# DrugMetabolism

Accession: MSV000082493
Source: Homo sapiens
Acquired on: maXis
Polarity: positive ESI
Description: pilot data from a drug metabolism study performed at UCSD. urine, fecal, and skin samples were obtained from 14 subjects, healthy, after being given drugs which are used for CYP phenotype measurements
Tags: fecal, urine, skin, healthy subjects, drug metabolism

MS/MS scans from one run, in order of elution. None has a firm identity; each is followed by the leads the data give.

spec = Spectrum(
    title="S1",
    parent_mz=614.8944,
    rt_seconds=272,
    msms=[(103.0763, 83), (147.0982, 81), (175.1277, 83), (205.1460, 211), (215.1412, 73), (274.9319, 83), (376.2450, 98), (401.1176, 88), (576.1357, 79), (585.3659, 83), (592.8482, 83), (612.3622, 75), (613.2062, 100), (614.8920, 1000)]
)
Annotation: No confident formula. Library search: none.

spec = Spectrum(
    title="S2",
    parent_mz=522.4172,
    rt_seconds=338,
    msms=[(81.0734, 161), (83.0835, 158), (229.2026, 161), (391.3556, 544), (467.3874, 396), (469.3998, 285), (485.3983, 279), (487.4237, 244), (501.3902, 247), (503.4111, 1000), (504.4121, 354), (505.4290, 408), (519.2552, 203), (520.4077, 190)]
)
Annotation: No confident formula. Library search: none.

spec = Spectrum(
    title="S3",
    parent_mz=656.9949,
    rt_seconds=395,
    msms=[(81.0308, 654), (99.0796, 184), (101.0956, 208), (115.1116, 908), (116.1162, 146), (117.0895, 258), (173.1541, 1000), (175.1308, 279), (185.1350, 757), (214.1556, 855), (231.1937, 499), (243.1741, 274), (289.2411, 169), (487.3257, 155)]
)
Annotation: No confident formula. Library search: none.
